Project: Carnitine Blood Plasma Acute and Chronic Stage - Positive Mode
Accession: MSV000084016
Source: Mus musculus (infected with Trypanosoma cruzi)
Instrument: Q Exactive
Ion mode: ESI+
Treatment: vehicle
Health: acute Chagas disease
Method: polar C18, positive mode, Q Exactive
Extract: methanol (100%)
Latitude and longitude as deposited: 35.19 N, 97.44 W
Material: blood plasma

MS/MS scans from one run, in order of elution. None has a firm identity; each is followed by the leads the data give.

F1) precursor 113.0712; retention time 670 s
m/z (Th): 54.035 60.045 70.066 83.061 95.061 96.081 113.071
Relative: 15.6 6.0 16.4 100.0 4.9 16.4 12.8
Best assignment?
Ion C5H9N2O+, likely [M+H]+ of C5H8N2O; structure open. Confidence 0.76.

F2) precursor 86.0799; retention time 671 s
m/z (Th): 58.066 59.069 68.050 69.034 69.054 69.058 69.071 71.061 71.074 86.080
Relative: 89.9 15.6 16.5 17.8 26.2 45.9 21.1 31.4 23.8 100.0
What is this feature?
Composition C4H9N2+; not identified further. What was isolated is the M+1 isotope of that ion. Confidence 0.98.

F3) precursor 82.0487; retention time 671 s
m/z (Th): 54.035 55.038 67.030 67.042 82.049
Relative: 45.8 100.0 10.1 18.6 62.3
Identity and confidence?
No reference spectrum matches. Formula: undetermined. Precursor loses HCN to 55.038.

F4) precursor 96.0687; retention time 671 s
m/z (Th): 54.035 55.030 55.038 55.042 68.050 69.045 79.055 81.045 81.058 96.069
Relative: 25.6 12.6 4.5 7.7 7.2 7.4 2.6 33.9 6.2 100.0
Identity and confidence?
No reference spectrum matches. Formula: undetermined. Low-mass fragments fit 81.045 C4H5N2+, 69.045 C3H5N2+, 68.050 C4H6N+, 55.030 C2H3N2+, 54.035 C3H4N+.

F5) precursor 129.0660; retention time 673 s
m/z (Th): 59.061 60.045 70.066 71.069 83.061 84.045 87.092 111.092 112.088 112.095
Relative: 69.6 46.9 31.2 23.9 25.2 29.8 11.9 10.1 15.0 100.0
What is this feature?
Main product ions: 70.066 C4H8N+, 60.045 C2H6NO+, 59.061 C2H7N2+. Composition C5H9N2O2+; not identified further. Confidence 0.99.

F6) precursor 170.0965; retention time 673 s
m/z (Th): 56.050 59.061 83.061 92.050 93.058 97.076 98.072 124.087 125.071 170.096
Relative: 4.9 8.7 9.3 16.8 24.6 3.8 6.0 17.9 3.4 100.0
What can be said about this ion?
Main product ions: 92.050 C6H6N+, 56.050 C3H6N+. Composition C12H12N+; not identified further.

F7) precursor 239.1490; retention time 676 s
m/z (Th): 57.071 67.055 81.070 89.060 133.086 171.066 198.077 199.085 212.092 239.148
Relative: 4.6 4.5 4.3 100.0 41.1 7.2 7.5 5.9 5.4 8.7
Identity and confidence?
Fragment formulas: 133.086 C6H13O3+, 89.060 C4H9O2+, 57.071 C4H9+. [M+H]+ of C10H22O6, probably pentaethylene glycol, OCCOCCOCCOCCOCCO. Class: Organooxygen compounds. Confidence 0.87.
Chance of each structure for C10H22O6 [M+H]+: pentaethylene glycol, OCCOCCOCCOCCOCCO: 87% | other: 13%

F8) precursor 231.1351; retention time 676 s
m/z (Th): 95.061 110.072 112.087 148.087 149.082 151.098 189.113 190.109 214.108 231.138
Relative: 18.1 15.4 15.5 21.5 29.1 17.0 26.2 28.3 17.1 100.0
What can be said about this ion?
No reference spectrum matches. Tentative formulas, best first: C11H15N6+, score 0.63. Under C11H15N6+: assigned ions: 190.109 C9H12N5+, 189.113 C10H13N4+, 149.082 C7H9N4+, 148.087 C8H10N3+.

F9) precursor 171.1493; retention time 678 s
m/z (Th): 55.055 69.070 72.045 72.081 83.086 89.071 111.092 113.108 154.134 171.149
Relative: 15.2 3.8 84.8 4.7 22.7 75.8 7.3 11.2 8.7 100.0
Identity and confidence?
Fragment formulas: 89.071 C3H9N2O+, 83.086 C6H11+, 72.045 C3H6NO+. Ion C9H19N2O+, likely [M+H]+ of C9H18N2O; structure open. Confidence 0.88.
Chance of each structure for C9H18N2O [M+H]+: 3-Cyclohexyl-1,1-dimethylurea, CN(C)C(=O)NC1CCCCC1: 27% | other: 73%

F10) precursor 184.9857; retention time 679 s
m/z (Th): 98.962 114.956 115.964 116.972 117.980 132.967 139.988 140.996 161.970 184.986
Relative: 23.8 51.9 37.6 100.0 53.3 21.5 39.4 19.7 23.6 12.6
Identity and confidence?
Reads as inorganic or metal-containing ion. Confidence 0.80.

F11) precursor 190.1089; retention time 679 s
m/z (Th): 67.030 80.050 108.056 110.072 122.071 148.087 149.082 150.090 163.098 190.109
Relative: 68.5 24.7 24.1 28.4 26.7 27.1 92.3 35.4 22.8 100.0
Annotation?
Composition C9H12N5+; not identified further. This scan alone may not settle the call. Confidence 0.97.

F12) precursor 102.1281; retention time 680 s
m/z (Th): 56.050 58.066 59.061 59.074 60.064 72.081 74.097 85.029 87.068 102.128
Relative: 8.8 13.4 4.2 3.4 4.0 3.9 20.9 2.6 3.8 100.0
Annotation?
Peaks explained: 74.097 C4H12N+, 72.081 C4H10N+, 58.066 C3H8N+. Tentatively Triethylamine, CCN(CC)CC (C6H15N, [M+H]+). Class: Organonitrogen compounds. Confidence 0.59.
Chance of each structure for C6H15N [M+H]+: Triethylamine, CCN(CC)CC: 59% | N,N-dimethylbutylamine, CCCCN(C)C: 4% | hexylamine, CCCCCCN: 3% | other: 34%

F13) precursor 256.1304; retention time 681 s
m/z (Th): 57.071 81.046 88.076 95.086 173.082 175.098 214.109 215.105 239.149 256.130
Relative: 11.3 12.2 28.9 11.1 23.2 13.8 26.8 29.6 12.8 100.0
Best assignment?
Ion formula probably C12H14N7+. This scan alone may not settle the call. Confidence 0.80.

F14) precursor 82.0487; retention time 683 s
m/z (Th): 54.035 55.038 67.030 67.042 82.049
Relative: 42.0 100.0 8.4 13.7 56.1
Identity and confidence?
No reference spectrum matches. Formula: undetermined. Precursor loses HCN to 55.038.

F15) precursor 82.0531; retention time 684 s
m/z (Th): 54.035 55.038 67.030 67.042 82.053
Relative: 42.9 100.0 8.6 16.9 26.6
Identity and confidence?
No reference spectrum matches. Formula: undetermined. Low-mass fragments fit 67.030 C3H3N2+, 54.035 C3H4N+.

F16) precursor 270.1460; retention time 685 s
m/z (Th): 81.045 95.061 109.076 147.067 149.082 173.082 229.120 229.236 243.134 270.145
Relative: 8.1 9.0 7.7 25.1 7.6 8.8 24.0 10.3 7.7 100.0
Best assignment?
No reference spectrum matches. Formula: undetermined. Low-mass fragments fit 109.076 C6H9N2+, 95.061 C5H7N2+, 81.045 C4H5N2+.

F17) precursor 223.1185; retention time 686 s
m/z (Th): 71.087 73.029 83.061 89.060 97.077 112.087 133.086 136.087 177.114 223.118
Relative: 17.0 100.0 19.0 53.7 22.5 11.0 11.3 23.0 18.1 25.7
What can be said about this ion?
Main product ions: 89.060 C4H9O2+, 73.029 C3H5O2+. [M+H]+ of C9H18O6, probably 2-[2-[2-(2-hydroxyethoxy)ethoxy]ethoxy]ethyl formate, O=COCCOCCOCCOCCO. Confidence 0.75.
Chance of each structure for C9H18O6 [M+H]+: 2-[2-[2-(2-hydroxyethoxy)ethoxy]ethoxy]ethyl formate, O=COCCOCCOCCOCCO: 75% | other: 25%

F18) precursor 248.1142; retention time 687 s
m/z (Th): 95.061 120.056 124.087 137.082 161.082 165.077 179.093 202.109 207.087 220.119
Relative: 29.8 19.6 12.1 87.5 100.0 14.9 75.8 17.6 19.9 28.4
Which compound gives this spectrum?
Assigned ions: 220.119 C10H14N5O+, 179.093 C8H11N4O+, 161.082 C8H9N4+, 137.082 C6H9N4+, 120.056 C6H6N3+, 95.061 C5H7N2+. Ion formula probably C11H14N5O2+. Confidence 0.61.

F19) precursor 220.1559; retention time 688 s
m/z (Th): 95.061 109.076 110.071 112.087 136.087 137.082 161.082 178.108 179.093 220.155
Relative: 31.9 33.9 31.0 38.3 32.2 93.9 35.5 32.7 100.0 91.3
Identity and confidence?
Fragment formulas: 178.108 C8H12N5+, 161.082 C8H9N4+, 137.082 C6H9N4+, 136.087 C7H10N3+, 112.087 C5H10N3+, 109.076 C6H9N2+. Ion formula probably C11H18N5+. Confidence 0.52.

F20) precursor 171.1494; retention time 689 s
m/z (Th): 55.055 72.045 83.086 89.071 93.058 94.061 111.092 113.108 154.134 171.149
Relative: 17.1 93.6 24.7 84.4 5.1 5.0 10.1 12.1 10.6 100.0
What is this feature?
Main product ions: 113.108 C6H13N2+, 111.092 C6H11N2+, 89.071 C3H9N2O+, 83.086 C6H11+, 72.045 C3H6NO+, 55.055 C4H7+. Ion C9H19N2O+, likely [M+H]+ of C9H18N2O; structure open. Confidence 0.88.
Chance of each structure for C9H18N2O [M+H]+: 3-Cyclohexyl-1,1-dimethylurea, CN(C)C(=O)NC1CCCCC1: 27% | other: 73%

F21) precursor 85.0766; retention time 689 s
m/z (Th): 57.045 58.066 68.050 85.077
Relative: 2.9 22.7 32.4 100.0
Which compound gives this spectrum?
Main product ions: 68.050 C4H6N+, 58.066 C3H8N+, 57.045 C2H5N2+. Ion C4H9N2+, likely [M+H]+ of C4H8N2; structure open. Confidence 0.71.
Chance of each structure for C4H8N2 [M+H]+: 4-aminobutanenitrile, N#CCCCN: 11% | 2-methylpropane-1,3-diimine, CC(C=N)C=N: 4% | other: 85%

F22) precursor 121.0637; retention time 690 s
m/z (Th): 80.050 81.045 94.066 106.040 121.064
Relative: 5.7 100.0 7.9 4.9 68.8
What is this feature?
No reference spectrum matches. Formula: undetermined. Low-mass fragments fit 81.045 C4H5N2+, 80.050 C5H6N+.

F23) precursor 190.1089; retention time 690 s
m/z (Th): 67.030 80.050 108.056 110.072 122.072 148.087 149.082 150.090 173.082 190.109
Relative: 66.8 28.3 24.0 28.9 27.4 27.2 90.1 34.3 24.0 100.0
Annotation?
Composition C9H12N5+; not identified further. This scan alone may not settle the call. Confidence 0.97.

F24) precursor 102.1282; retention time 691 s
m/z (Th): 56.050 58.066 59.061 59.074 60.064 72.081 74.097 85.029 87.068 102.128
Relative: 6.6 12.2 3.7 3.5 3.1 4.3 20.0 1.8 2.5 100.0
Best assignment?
Main product ions: 74.097 C4H12N+, 72.081 C4H10N+, 58.066 C3H8N+. [M+H]+ of C6H15N, probably Triethylamine, CCN(CC)CC. Class: Organonitrogen compounds. Confidence 0.75.
Chance of each structure for C6H15N [M+H]+: Triethylamine, CCN(CC)CC: 75% | other: 25%

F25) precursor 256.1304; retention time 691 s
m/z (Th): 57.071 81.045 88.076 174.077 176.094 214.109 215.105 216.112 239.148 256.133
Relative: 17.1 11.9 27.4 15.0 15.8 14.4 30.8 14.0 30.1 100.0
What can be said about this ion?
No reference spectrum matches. Formula: undetermined. Low-mass fragments fit 88.076 C4H10NO+, 81.045 C4H5N2+, 57.071 C4H9+.

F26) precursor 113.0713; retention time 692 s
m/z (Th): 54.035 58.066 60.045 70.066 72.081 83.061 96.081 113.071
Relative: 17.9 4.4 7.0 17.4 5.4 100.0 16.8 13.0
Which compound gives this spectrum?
Fragment formulas: 83.061 C4H7N2+, 54.035 C3H4N+. Ion C5H9N2O+, likely [M+H]+ of C5H8N2O; structure open. Confidence 0.76.

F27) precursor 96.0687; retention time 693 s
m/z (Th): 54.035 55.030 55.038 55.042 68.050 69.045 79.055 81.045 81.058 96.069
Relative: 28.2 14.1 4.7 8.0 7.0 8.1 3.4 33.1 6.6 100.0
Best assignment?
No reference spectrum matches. Formula: undetermined. Low-mass fragments fit 81.045 C4H5N2+, 69.045 C3H5N2+, 68.050 C4H6N+, 55.030 C2H3N2+, 54.035 C3H4N+.

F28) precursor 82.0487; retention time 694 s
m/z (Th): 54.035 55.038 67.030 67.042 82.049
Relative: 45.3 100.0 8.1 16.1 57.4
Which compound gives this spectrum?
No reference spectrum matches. Formula: undetermined. Precursor loses HCN to 55.038.

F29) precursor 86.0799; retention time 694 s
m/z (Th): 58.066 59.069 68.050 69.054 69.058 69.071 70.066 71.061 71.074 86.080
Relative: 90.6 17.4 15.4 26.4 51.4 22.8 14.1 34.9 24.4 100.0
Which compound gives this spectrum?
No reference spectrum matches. Formula: undetermined. Precursor loses NH3 to 69.054.

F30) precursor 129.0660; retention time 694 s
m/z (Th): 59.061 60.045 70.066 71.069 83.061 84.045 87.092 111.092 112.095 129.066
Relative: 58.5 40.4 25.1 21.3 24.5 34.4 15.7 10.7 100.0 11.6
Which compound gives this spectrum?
Fragments: 84.045 C4H6NO+, 60.045 C2H6NO+, 59.061 C2H7N2+. Composition C5H9N2O2+; not identified further. Confidence 0.99.

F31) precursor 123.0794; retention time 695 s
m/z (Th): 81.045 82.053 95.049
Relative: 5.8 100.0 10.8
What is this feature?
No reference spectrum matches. Formula: undetermined. Precursor loses C2H4 to 95.049. Low-mass fragments fit 95.049 C6H7O+, 81.045 C4H5N2+.

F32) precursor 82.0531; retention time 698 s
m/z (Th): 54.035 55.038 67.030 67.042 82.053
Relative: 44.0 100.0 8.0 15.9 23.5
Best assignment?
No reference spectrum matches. Formula: undetermined. Low-mass fragments fit 67.030 C3H3N2+, 54.035 C3H4N+.

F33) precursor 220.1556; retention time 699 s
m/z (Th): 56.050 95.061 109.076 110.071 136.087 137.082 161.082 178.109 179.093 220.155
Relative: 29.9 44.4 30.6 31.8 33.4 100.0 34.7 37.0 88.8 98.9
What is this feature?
Assigned ions: 178.109 C8H12N5+, 161.082 C8H9N4+, 137.082 C6H9N4+, 136.087 C7H10N3+, 110.071 C5H8N3+, 95.061 C5H7N2+. Ion formula probably C11H18N5+. Confidence 0.52.

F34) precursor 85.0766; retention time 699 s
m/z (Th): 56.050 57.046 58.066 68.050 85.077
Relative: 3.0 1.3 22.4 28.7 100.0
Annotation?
Fragment formulas: 68.050 C4H6N+, 58.066 C3H8N+, 57.046 C2H5N2+, 56.050 C3H6N+. Ion C4H9N2+, likely [M+H]+ of C4H8N2; structure open. Confidence 0.71.
Chance of each structure for C4H8N2 [M+H]+: 4-aminobutanenitrile, N#CCCCN: 11% | 2-methylpropane-1,3-diimine, CC(C=N)C=N: 4% | other: 85%
